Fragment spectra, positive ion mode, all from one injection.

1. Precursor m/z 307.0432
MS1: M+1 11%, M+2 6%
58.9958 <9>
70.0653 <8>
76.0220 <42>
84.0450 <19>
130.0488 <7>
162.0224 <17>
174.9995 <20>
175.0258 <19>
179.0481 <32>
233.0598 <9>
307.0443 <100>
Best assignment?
Ion formula C10H12KN4O5+; adduct and structure open. This ion alone may not settle the call. RT 87 s. Collision energy 40.

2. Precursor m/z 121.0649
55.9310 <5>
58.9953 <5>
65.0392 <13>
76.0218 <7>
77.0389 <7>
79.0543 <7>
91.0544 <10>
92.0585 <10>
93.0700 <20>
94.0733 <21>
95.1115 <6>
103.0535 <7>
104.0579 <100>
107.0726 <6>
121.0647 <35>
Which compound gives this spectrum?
Ion formula C8H9O+; adduct and structure open. The spectrum may be mixed. RT 87 s. Collision energy 40.

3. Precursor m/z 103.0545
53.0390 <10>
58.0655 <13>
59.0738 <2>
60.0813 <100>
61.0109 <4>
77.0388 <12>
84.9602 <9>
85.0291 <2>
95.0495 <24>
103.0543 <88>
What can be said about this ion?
Ion formula C8H7+; adduct and structure open. Possibly formed in the source. Some main peaks are unassigned, so the spectrum may be mixed. The spectrum may be mixed. RT 87 s. Collision energy 40.

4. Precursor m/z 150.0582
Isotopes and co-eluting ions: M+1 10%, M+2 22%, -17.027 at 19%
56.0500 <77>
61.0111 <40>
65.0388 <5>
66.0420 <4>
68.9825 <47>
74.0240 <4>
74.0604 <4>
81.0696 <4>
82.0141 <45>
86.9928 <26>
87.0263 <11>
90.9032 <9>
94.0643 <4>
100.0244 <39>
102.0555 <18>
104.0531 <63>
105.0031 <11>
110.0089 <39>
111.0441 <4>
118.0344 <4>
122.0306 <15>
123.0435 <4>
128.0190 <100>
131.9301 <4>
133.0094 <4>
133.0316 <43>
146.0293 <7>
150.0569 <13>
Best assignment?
Ion formula C5H12NO2S+; adduct and structure open. RT 87 s. Collision energy 40.

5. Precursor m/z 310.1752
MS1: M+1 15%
70.0656 <100> C4H8N+
84.0448 <3>
98.0603 <14> C5H8NO+
98.9402 <3>
116.0704 <13> C5H10NO2+
126.0544 <11> C6H8NO2+
195.1121 <10> C10H15N2O2+
213.0791 <4>
213.1232 <51> C10H17N2O3+
214.1251 <4>
310.1746 <45> precursor
Which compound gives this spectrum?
[M+H]+ of C15H23N3O4; probably Pro-Pro-Pro, O=C(O)C1CCCN1C(=O)C1CCCN1C(=O)C1CCCN1 or a near isomer. Likely class: Polypeptides. RT 87 s. Collision energy 40.
Ranked candidates for C15H23N3O4 [M+H]+: 0.79 Pro-Pro-Pro, O=C(O)C1CCCN1C(=O)C1CCCN1C(=O)C1CCCN1; 0.21 other

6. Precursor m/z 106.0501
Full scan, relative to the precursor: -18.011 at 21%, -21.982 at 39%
56.0579 <5>
60.0449 <100> C2H6NO+
60.9273 <3>
69.9835 <6>
70.9803 <8>
77.0399 <4>
79.0546 <58>
80.0578 <5>
87.9937 <6>
88.0394 <12> C3H6NO2+
88.9906 <6>
91.0542 <12>
95.0490 <5>
97.0621 <9>
98.0676 <9>
106.0509 <6> precursor
What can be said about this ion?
Likely SERINE, NC(CO)C(=O)O (C3H7NO3, [M+H]+). Likely class: Carboxylic acids and derivatives. A better scan would help confirm this. RT 87 s. Collision energy 40.
Ranked candidates for C3H7NO3 [M+H]+: 0.78 SERINE, NC(CO)C(=O)O; 0.22 other

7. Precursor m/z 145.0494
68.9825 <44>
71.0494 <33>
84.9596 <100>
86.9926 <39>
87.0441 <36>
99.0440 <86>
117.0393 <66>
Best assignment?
Ion formula C6H9O4+; adduct and structure open. Some main peaks are unassigned, so the spectrum may be mixed. The spectrum may be mixed. RT 87 s. Collision energy 40.

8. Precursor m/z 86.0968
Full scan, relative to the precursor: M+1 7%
56.0502 <3> C3H6N+
57.0579 <10>
58.0658 <5> C3H8N+
68.9826 <70>
69.0341 <9>
69.0704 <72> C5H9+
71.0735 <6>
86.0967 <100> precursor
What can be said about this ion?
Likely formula C5H11N ([M+H]+, ion C5H12N+). RT 87 s. Collision energy 40.
Ranked candidates for C5H11N [M+H]+: 0.45 Piperidine, C1CCNCC1; 0.12 Cyclopentylamine, NC1CCCC1; 0.06 pent-1-en-2-amine, C=C(N)CCC; 0.05 pentan-2-imine, CCCC(C)=N; 0.04 2-methylbutan-1-imine, CCC(C)C=N; 0.28 other

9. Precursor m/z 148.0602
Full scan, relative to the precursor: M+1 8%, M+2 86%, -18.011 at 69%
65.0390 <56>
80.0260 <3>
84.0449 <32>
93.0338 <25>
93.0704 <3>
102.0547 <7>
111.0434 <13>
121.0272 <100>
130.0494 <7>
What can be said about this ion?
Ion formula C5H10NO4+; adduct and structure open. Some main peaks are unassigned, so the spectrum may be mixed. RT 87 s. Collision energy 40.

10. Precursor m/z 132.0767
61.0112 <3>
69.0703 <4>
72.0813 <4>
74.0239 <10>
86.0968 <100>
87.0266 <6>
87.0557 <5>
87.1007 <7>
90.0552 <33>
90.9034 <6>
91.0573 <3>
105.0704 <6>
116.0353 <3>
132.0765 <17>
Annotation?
Ion formula C4H10N3O2+; adduct and structure open. Some main peaks are unassigned, so the spectrum may be mixed. The spectrum may be mixed. RT 87 s. Collision energy 40.

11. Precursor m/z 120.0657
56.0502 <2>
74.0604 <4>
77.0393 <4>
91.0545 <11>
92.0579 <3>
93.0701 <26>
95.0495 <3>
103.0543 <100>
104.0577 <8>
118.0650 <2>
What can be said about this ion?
Ion formula C4H10NO3+; adduct and structure open. The spectrum may be mixed. RT 87 s. Collision energy 40.

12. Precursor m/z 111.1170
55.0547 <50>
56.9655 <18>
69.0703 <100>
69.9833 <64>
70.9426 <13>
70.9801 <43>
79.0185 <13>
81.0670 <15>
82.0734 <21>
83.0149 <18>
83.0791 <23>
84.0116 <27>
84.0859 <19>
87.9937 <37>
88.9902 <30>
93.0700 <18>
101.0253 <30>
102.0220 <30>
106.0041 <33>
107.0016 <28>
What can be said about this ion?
Ion formula C8H15+; adduct and structure open. Possibly formed in the source. Some main peaks are unassigned, so the spectrum may be mixed. RT 87 s. Collision energy 40.

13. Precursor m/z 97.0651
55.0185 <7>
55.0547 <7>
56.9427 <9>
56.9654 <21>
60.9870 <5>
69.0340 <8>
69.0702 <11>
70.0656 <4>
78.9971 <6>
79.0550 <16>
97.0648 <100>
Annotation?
Mass differences fit H2O to 79.0550, CO to 69.0702, C2H4 to 69.0340, C2H2O to 55.0547. Low-mass fragments fit 69.0702 C5H9+, 69.0340 C4H5O+, 55.0547 C4H7+. No confident formula. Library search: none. The spectrum may be mixed. RT 87 s. Collision energy 40.

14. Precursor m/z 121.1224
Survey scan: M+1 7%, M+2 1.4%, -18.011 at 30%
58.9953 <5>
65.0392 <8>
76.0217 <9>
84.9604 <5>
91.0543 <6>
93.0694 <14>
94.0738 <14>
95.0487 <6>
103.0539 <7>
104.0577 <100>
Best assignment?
No confident formula. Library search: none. RT 87 s. Collision energy 40.

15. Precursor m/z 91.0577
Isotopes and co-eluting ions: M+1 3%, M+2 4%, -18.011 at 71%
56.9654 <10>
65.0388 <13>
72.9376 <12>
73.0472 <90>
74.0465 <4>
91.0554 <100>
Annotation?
Reads as siloxane background ion. RT 87 s. Collision energy 40.

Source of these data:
Organism or sample type: Homo sapiens
MS platform: Thermo Q Exactive HF-X Orbitrap
Study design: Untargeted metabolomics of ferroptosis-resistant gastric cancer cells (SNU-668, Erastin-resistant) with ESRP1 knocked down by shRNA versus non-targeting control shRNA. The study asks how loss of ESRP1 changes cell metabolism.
Strain: SNU-668 Erastin-resistant
Material: gastric cancer cells
Genotype: non-targeting control shRNA
Method: positive ion mode
Sample metadata: treatment: Control
Project: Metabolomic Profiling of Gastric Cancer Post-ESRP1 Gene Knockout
